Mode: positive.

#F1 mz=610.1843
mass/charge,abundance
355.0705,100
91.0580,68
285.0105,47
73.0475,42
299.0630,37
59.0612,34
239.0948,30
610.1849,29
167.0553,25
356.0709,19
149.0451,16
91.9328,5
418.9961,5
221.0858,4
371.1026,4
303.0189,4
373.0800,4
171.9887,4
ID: Likely siloxane background ion. (p = 0.95). RT 537 s.

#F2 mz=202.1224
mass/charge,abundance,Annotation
202.1227,100,precursor
174.0914,38,C11H12NO+ (loss of C2H4)
175.0951,3,
173.0837,1,
145.0885,1,
ID: [M+H]+ of C13H15NO; best candidate, uncertain: 6-ethoxy-2,4-dimethylquinoline, CCOc1ccc2nc(C)cc(C)c2c1. Likely class: Quinolines and derivatives. (p = 0.67). RT 576 s.
Ranked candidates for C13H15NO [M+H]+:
  6-ethoxy-2,4-dimethylquinoline, CCOc1ccc2nc(C)cc(C)c2c1, p=67%
  not listed, p=33%

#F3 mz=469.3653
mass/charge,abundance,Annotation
469.3666,100,precursor
57.0705,4,C4H9+
101.0603,4,C5H9O2+
89.0601,4,
71.0863,3,C5H11+
91.9319,2,
329.1726,2,
85.1015,2,C6H13+
111.0445,2,C6H7O2+
59.0612,1,
171.0069,1,
198.2085,1,
213.9023,1,
94.9614,1,
ID: Ion formula probably C31H49O3+. This spectrum alone may not be enough to confirm it. (p = 0.54). RT 593 s.

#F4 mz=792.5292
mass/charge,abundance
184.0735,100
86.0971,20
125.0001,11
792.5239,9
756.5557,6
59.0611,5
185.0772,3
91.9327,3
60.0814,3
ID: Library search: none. Formula: undetermined. Fragments with one fitting formula: 86.0971 C5H12N+, 59.0611 C2H7N2+. RT 561 s.

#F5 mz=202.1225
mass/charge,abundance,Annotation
202.1227,100,precursor
174.0914,38,C11H12NO+ (loss of C2H4)
175.0949,3,
173.0835,1,
145.0884,1,
ID: [M+H]+ of C13H15NO; best candidate, uncertain: 6-ethoxy-2,4-dimethylquinoline, CCOc1ccc2nc(C)cc(C)c2c1. (p = 0.67). RT 558 s.
Ranked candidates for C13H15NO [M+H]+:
  6-ethoxy-2,4-dimethylquinoline, CCOc1ccc2nc(C)cc(C)c2c1, p=67%
  not listed, p=33%

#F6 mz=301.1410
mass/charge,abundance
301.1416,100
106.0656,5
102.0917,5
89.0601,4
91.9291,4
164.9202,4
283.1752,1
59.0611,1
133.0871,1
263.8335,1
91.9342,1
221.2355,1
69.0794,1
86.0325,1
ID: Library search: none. Formula: undetermined. Fragments with one fitting formula: 106.0656 C7H8N+, 89.0601 C4H9O2+, 59.0611 C2H7N2+. RT 528 s.

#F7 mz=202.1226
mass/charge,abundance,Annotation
202.1227,100,precursor
174.0914,40,C11H12NO+ (loss of C2H4)
175.0949,3,
173.0835,2,
145.0885,1,
ID: [M+H]+ of C13H15NO; best candidate, uncertain: 6-ethoxy-2,4-dimethylquinoline, CCOc1ccc2nc(C)cc(C)c2c1. Likely class: Quinolines and derivatives. (p = 0.67). RT 550 s.
Ranked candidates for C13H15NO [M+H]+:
  6-ethoxy-2,4-dimethylquinoline, CCOc1ccc2nc(C)cc(C)c2c1, p=67%
  not listed, p=33%

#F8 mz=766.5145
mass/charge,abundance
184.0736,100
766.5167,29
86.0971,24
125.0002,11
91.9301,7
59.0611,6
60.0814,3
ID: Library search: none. Formula: undetermined. Fragments with one fitting formula: 86.0971 C5H12N+, 59.0611 C2H7N2+. RT 525 s.

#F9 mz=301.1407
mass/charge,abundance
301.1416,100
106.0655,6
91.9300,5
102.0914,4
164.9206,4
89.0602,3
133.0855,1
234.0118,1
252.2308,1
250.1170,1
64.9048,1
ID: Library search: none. Formula: undetermined. Fragments with one fitting formula: 106.0655 C7H8N+, 89.0602 C4H9O2+. RT 586 s.

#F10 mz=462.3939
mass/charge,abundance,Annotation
444.3841,100,C29H50NO2+ (loss of H2O)
462.3949,68,precursor
154.0864,37,C8H12NO2+
59.0613,33,
445.3874,22,
180.1018,18,C10H14NO2+
182.0819,14,C9H12NO3+
139.0755,12,C8H11O2+
91.9301,12,
88.1129,12,C5H14N+
69.0706,11,C5H9+
57.0706,8,C4H9+
71.0861,8,C5H11+
85.1017,7,C6H13+
426.3740,7,C29H48NO+ (loss of 2 H2O)
192.1024,6,C11H14NO2+
81.0705,6,C6H9+
83.0860,6,C6H11+
ID: Ion formula probably C29H52NO3+. This scan alone may not settle the call. (p = 0.90). RT 546 s.

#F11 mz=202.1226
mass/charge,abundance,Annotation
202.1228,100,precursor
174.0915,38,C11H12NO+ (loss of C2H4)
175.0949,3,
173.0835,1,
145.0888,1,
ID: [M+H]+ of C13H15NO; best candidate, uncertain: 6-ethoxy-2,4-dimethylquinoline, CCOc1ccc2nc(C)cc(C)c2c1. (p = 0.67). RT 593 s.
Ranked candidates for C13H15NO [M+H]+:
  6-ethoxy-2,4-dimethylquinoline, CCOc1ccc2nc(C)cc(C)c2c1, p=67%
  not listed, p=33%

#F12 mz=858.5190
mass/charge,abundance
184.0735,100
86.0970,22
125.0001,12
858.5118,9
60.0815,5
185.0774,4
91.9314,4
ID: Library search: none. Formula: undetermined. Fragments with one fitting formula: 86.0970 C5H12N+, 60.0815 C3H10N+. RT 524 s.

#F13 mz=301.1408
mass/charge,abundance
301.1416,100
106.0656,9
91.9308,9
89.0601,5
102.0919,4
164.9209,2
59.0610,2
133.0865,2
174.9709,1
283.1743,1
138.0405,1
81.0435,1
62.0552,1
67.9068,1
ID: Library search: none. Formula: undetermined. Fragments with one fitting formula: 106.0656 C7H8N+, 89.0601 C4H9O2+, 59.0610 C2H7N2+. RT 566 s.

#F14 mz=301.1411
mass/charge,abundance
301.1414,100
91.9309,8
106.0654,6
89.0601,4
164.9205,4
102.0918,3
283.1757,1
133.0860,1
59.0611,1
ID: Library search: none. Formula: undetermined. Fragments with one fitting formula: 106.0654 C7H8N+, 89.0601 C4H9O2+, 59.0611 C2H7N2+. RT 537 s.

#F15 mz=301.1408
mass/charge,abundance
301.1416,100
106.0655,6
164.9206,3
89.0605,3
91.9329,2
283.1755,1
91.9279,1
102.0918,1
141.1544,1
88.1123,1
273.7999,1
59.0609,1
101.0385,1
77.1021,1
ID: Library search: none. Formula: undetermined. Fragments with one fitting formula: 106.0655 C7H8N+, 89.0605 C4H9O2+, 88.1123 C5H14N+, 59.0609 C2H7N2+. RT 547 s.

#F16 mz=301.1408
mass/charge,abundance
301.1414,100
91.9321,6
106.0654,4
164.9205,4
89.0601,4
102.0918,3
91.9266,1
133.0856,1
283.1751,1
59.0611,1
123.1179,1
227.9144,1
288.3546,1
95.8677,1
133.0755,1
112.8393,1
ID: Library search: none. Formula: undetermined. Fragments with one fitting formula: 123.1179 C9H15+, 106.0654 C7H8N+, 89.0601 C4H9O2+, 59.0611 C2H7N2+. RT 594 s.

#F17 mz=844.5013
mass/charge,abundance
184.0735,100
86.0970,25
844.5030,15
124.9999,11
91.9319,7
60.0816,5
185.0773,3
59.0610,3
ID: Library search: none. Formula: undetermined. Fragments with one fitting formula: 86.0970 C5H12N+, 60.0816 C3H10N+. RT 530 s.

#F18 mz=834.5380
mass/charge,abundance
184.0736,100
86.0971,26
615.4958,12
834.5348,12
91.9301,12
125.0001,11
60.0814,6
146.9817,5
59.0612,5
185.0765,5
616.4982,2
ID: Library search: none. Formula: undetermined. Fragments with one fitting formula: 86.0971 C5H12N+, 60.0814 C3H10N+. RT 594 s.

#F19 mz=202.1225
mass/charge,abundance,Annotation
202.1227,100,precursor
174.0914,40,C11H12NO+ (loss of C2H4)
175.0948,4,
173.0837,1,
145.0884,1,
ID: [M+H]+ of C13H15NO; best candidate, uncertain: 6-ethoxy-2,4-dimethylquinoline, CCOc1ccc2nc(C)cc(C)c2c1. Likely class: Quinolines and derivatives. (p = 0.67). RT 567 s.
Ranked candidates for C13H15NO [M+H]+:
  6-ethoxy-2,4-dimethylquinoline, CCOc1ccc2nc(C)cc(C)c2c1, p=67%
  not listed, p=33%

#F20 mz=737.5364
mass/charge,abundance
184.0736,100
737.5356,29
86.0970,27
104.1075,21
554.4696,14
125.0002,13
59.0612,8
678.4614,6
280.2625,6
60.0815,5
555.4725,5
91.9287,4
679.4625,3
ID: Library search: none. Formula: undetermined. Fragments with one fitting formula: 104.1075 C5H14NO+, 86.0970 C5H12N+, 60.0815 C3H10N+, 59.0612 C2H7N2+. RT 592 s.

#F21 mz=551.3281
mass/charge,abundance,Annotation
327.0784,100,C18H16O4P+
439.2033,95,C26H32O4P+
383.1415,71,C22H24O4P+
495.2669,57,C30H40O4P+ (loss of C4H8)
551.3292,30,precursor
57.0707,19,C4H9+
440.2050,18,
59.0611,15,
91.9321,14,
496.2695,12,
384.1446,11,
328.0824,7,
88.1123,5,
102.1279,5,
103.1315,4,
251.0472,3,
121.1010,2,
193.8903,2,
ID: [M+H]+ of C34H47O4P; best candidate, uncertain: bis(2,4-ditert-butylphenyl) phenyl phosphate, CC(C)(C)c1ccc(OP(=O)(Oc2ccccc2)Oc2ccc(C(C)(C)C)cc2C(C)(C)C)c(C(C)(C)C)c1. (p = 0.69). RT 562 s.
Ranked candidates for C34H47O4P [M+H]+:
  bis(2,4-ditert-butylphenyl) phenyl phosphate, CC(C)(C)c1ccc(OP(=O)(Oc2ccccc2)Oc2ccc(C(C)(C)C)cc2C(C)(C)C)c(C(C)(C)C)c1, p=69%
  not listed, p=31%

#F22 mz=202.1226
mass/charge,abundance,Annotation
202.1227,100,precursor
174.0914,39,C11H12NO+ (loss of C2H4)
175.0950,3,
173.0836,1,
145.0883,1,
ID: [M+H]+ of C13H15NO; best candidate, uncertain: 6-ethoxy-2,4-dimethylquinoline, CCOc1ccc2nc(C)cc(C)c2c1. (p = 0.66). RT 532 s.
Ranked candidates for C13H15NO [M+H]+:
  6-ethoxy-2,4-dimethylquinoline, CCOc1ccc2nc(C)cc(C)c2c1, p=66%
  not listed, p=34%

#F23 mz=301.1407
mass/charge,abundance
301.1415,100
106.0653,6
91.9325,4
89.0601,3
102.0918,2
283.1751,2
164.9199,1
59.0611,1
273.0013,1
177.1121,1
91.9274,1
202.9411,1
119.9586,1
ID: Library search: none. Formula: undetermined. Fragments with one fitting formula: 106.0653 C7H8N+, 89.0601 C4H9O2+, 59.0611 C2H7N2+. RT 557 s.

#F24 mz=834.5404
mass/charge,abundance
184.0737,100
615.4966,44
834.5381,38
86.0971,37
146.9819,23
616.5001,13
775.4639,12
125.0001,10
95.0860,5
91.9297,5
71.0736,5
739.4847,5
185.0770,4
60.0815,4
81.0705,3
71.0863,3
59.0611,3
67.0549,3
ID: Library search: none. Formula: undetermined. Fragments with one fitting formula: 95.0860 C7H11+, 86.0971 C5H12N+. RT 583 s.

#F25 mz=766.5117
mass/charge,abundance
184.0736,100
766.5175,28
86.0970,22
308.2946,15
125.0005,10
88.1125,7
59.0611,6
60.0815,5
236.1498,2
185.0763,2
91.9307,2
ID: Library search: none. Formula: undetermined. Fragments with one fitting formula: 88.1125 C5H14N+, 86.0970 C5H12N+, 60.0815 C3H10N+, 59.0611 C2H7N2+. RT 556 s.

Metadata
Species: Homo sapiens
MS platform: Q-Exactive
Preparation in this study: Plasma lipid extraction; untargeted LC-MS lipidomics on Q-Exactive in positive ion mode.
Clinical group: early-stage lung cancer
Material: plasma
Method: positive mode LC-MS, Q-Exactive
Data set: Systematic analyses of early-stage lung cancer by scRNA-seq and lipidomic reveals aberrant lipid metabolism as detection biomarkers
